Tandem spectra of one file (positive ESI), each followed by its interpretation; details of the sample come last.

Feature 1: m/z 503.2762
m/z 67.055 = 144 C5H7+, 69.071 = 99 C5H9+, 81.070 = 185 C6H9+, 93.070 = 115 C7H9+, 95.086 = 176 C7H11+, 98.984 = 666 H4O4P+, 105.070 = 92 C8H9+, 107.086 = 147 C8H11+, 109.065 = 147 C7H9O+, 119.086 = 104 C9H11+, 123.080 = 281 C8H11O+, 133.101 = 93 C10H13+, 135.080 = 177 C9H11O+, 179.143 = 460 C12H19O+, 331.263 = 999 C22H35O2+ loss of C3H9O6P, 349.273 = 143, 405.299 = 616 C25H41O4+ loss of H3PO4, 503.275 = 443 precursor
What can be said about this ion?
Ion formula probably C25H44O8P+. Energy setting: 27.5.

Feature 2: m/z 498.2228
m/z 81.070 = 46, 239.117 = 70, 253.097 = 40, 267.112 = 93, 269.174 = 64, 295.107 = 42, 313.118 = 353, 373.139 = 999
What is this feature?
Candidate ion formulas, none certain: C26H32N3O7+ 0.38. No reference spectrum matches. Energy setting: 27.5.

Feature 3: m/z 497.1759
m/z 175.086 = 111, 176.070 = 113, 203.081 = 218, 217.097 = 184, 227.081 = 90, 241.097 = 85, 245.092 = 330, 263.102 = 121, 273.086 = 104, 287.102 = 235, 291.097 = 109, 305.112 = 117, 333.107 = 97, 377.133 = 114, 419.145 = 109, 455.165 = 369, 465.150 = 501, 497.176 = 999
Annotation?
Reads as metal adduct ion. Energy setting: 27.5.

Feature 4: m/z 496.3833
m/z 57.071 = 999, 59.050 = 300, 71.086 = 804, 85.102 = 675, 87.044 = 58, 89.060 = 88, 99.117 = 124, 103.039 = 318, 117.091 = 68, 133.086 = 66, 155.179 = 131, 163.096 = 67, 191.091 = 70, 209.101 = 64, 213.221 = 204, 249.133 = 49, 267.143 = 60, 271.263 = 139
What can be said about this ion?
Fragments with one fitting formula: 155.179 C11H23+, 117.091 C6H13O2+, 103.039 C4H7O3+, 99.117 C7H15+, 89.060 C4H9O2+, 87.044 C4H7O2+, 85.102 C6H13+, 71.086 C5H11+. No confident formula. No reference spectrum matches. Energy setting: 27.5.

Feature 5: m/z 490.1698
m/z 59.050 = 90 C3H7O+, 88.040 = 115, 89.060 = 125 C4H9O2+, 91.055 = 108 C7H7+, 107.049 = 65 C7H7O+, 119.049 = 80 C8H7O+, 134.045 = 114, 151.075 = 145 C9H11O2+, 161.060 = 429 C10H9O2+, 175.075 = 53 C11H11O2+, 177.054 = 82 C10H9O3+, 178.050 = 65 C9H8NO3+, 179.070 = 71 C10H11O3+, 195.122 = 93 C8H19O5+, 203.070 = 999 C12H11O3+, 311.206 = 151, 315.122 = 53 C18H19O5+ loss of C6H9NO5, 357.132 = 89
Identity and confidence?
Ion formula probably C24H28NO10+. Energy setting: 27.5.

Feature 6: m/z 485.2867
m/z 55.055 = 46 C4H7+, 57.034 = 69 C3H5O+, 57.071 = 289 C4H9+, 67.055 = 45 C5H7+, 71.086 = 207 C5H11+, 81.070 = 83 C6H9+, 83.086 = 43 C6H11+, 85.102 = 146 C6H13+, 89.060 = 125 C4H9O2+, 95.086 = 95 C7H11+, 98.984 = 105 H4O4P+, 109.101 = 62 C8H13+, 133.086 = 61 C6H13O3+, 155.009 = 57, 313.273 = 999 C19H37O3+ loss of C3H9O6P, 485.287 = 84 precursor
Identity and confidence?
A weak lead: LPG 16:0, C22H45O9P, [M+H]+. Energy setting: 27.5.

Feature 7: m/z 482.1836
m/z 91.055 = 271 C7H7+, 103.055 = 184 C8H7+, 107.049 = 391 C7H7O+, 119.049 = 261 C8H7O+, 131.049 = 225 C9H7O+, 137.060 = 999 C8H9O2+, 147.044 = 322 C9H7O2+, 151.075 = 488 C9H11O2+, 161.060 = 968 C10H9O2+, 161.096 = 192 C11H13O+, 163.075 = 622 C10H11O2+, 189.091 = 585 C12H13O2+, 207.101 = 944 C12H15O3+, 287.127 = 369 C17H19O4+ loss of C6H13NO4S, 311.128 = 191 C19H19O4+ loss of C4H13NO4S, 313.143 = 374 C19H21O4+ loss of C4H11NO4S, 320.048 = 431, 331.154 = 596 C19H23O5+ loss of C4H9NO3S
Annotation?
Ion formula probably C23H32NO8S+. Energy setting: 27.5.

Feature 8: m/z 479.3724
m/z 57.071 = 658 C4H9+, 69.071 = 116 C5H9+, 71.050 = 168 C4H7O+, 71.086 = 668 C5H11+, 81.070 = 101 C6H9+, 85.102 = 508 C6H13+, 89.060 = 424, 125.060 = 581 C7H9O2+, 151.075 = 320 C9H11O2+, 153.054 = 999 C8H9O3+, 163.075 = 128 C10H11O2+, 165.091 = 276 C10H13O2+, 177.091 = 125 C11H13O2+, 179.107 = 155 C11H15O2+, 191.106 = 136 C12H15O2+, 265.179 = 102, 419.352 = 588 C27H47O3+ loss of C2H4O2, 461.360 = 103
Annotation?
Ion formula probably C29H51O5+. Energy setting: 27.5.

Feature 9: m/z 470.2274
m/z 69.071 = 54 C5H9+, 94.066 = 58 C6H8N+, 122.060 = 201 C7H8NO+, 124.076 = 204 C7H10NO+, 140.070 = 395 C7H10NO2+, 146.060 = 345 C9H8NO+, 173.047 = 76, 174.055 = 322 C10H8NO2+, 191.057 = 120 C10H9NO3+•, 204.065 = 86 C11H10NO3+, 206.081 = 57 C11H12NO3+, 255.112 = 172 C15H15N2O2+, 269.128 = 157 C16H17N2O2+, 297.123 = 476 C17H17N2O3+ loss of C8H15NO3, 313.118 = 118 C17H17N2O4+ loss of C8H15NO2, 329.149 = 55 C18H21N2O4+ loss of C7H11NO2, 396.191 = 108 C22H26N3O4+ loss of C3H6O2, 438.202 = 999 C24H28N3O5+ loss of CH4O
Best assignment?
Ion formula probably C25H32N3O6+. Energy setting: 27.5.

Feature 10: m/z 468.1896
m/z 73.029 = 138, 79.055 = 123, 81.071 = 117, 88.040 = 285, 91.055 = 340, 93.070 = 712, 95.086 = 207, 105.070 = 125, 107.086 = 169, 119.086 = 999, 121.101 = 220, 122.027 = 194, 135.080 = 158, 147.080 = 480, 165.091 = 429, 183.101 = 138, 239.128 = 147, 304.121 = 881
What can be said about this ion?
Fragments with one fitting formula: 121.101 C9H13+, 119.086 C9H11+, 107.086 C8H11+, 105.070 C8H9+, 95.086 C7H11+, 93.070 C7H9+, 91.055 C7H7+, 88.040 C3H6NO2+, 81.071 C6H9+, 79.055 C6H7+, 73.029 C3H5O2+. Commonly read as 91.055 (benzyl or tropylium), though other structures fit. Candidate ion formulas, none certain: C19H34NO10S+ 0.20. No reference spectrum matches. Energy setting: 27.5.

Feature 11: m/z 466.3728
m/z 57.071 = 999 C4H9+, 59.050 = 395 C3H7O+, 71.086 = 797 C5H11+, 84.081 = 84, 85.102 = 723 C6H13+, 87.045 = 153 C4H7O2+, 89.060 = 47, 97.101 = 43 C7H13+, 99.117 = 122 C7H15+, 103.039 = 171 C4H7O3+, 113.133 = 43 C8H17+, 117.091 = 124 C6H13O2+, 130.086 = 105, 155.179 = 80 C11H23+, 199.205 = 68 C13H27O+, 213.221 = 122 C14H29O+, 257.247 = 62 C16H33O2+, 271.264 = 74 C17H35O2+ loss of C7H17NO5
Annotation?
Likely formula C24H48O7 ([M+NH4]+, ion C24H52NO7+). Energy setting: 27.5.

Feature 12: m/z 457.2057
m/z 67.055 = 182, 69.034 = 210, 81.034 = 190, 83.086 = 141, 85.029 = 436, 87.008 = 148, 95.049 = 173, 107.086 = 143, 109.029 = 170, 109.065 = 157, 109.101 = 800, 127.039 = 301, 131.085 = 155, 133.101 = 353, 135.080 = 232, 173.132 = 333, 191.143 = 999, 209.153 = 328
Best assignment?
Mass differences fit C12H20O10 to 133.101. Fragments with one fitting formula: 173.132 C13H17+, 135.080 C9H11O+, 133.101 C10H13+, 131.085 C10H11+, 127.039 C6H7O3+, 109.101 C8H13+, 109.065 C7H9O+, 109.029 C6H5O2+, 107.086 C8H11+, 95.049 C6H7O+, 87.008 C3H3O3+, 85.029 C4H5O2+, 83.086 C6H11+, 81.034 C5H5O+, 69.034 C4H5O+. No confident formula. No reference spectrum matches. Energy setting: 27.5.

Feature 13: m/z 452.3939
m/z 57.071 = 999 C4H9+, 59.050 = 376 C3H7O+, 71.086 = 668 C5H11+, 85.102 = 561 C6H13+, 89.060 = 299, 99.117 = 137 C7H15+, 101.096 = 43 C6H13O+, 113.132 = 54 C8H17+, 117.091 = 148 C6H13O2+, 133.086 = 95, 147.102 = 55 C7H15O3+, 155.179 = 118 C11H23+, 213.221 = 207 C14H29O+, 239.149 = 211 C10H23O6+, 271.263 = 215, 435.367 = 84 C24H51O6+ loss of NH3
Annotation?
Tentatively CCCCCCCCCCCCCCOCCOCCOCCOCCOCCO or a related isomer (C24H50O6, [M+NH4]+). Energy setting: 27.5.
Chance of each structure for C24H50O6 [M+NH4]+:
CCCCCCCCCCCCCCOCCOCCOCCOCCOCCO (0.35)
other (0.65)

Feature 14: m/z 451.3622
m/z 57.071 = 999 C4H9+, 59.050 = 145 C3H7O+, 71.086 = 744 C5H11+, 85.102 = 592 C6H13+, 89.060 = 502, 99.117 = 133 C7H15+, 103.076 = 49 C5H11O2+, 113.133 = 50 C8H17+, 133.086 = 448, 155.179 = 54 C11H23+, 177.112 = 61, 239.148 = 151 C10H23O6+
What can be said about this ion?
Tentatively Hexaethylene glycol monododecyl ether, CCCCCCCCCCCCOCCOCCOCCOCCOCCOCCO or a related isomer (C24H50O7, [M+H]+). Energy setting: 27.5.
Chance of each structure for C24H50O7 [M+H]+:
Hexaethylene glycol monododecyl ether, CCCCCCCCCCCCOCCOCCOCCOCCOCCOCCO (0.54)
other (0.46)

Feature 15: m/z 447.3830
m/z 55.055 = 436 C4H7+, 57.071 = 764 C4H9+, 69.071 = 947 C5H9+, 71.086 = 597 C5H11+, 83.086 = 687 C6H11+, 85.102 = 301 C6H13+, 97.102 = 575 C7H13+, 107.086 = 161 C8H11+, 111.117 = 469 C8H15+, 125.133 = 165 C9H17+, 135.080 = 195 C9H11O+, 139.075 = 230 C8H11O2+, 151.075 = 166 C9H11O2+, 153.091 = 162 C9H13O2+, 165.091 = 950 C10H13O2+, 181.086 = 294 C10H13O3+, 429.372 = 400 C29H49O2+ loss of H2O, 447.383 = 999 precursor
What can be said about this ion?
Likely formula C29H50O3 ([M+H]+, ion C29H51O3+). Class: Prenol lipids. Energy setting: 27.5.
Chance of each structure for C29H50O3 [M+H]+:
Tocopherylquinone, CC1=C(C)C(=O)C(CCC(C)(O)CCCC(C)CCCC(C)CCCC(C)C)=C(C)C1=O (0.30)
Cc1c(O)c(C)c2c(c1CO)OC(C)(CCCC(C)CCCC(C)CCCC(C)C)CC2 (0.16)
CC1=C(C)C2(O)OC(C)(CCCC(C)CCCC(C)CCCC(C)C)CCC2=C(C)C1=O (0.10)
CC1=C(C)C2=C(CCC(C)(CCCC(C)CCCC(C)CCCC(C)C)O2)C(C)(O)C1=O (0.07)
Cc1c(C)c2c(c(C)c1OO)CCC(C)(CCCC(C)CCCC(C)CCCC(C)C)O2 (0.06)
other (0.31)

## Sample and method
Species named by the depositors: Pithecellobium dulce
Mass spectrometer: Q Exactive
Study: Reference metabolome of Pithecellobium dulce, several tissues, redundant spectra removed
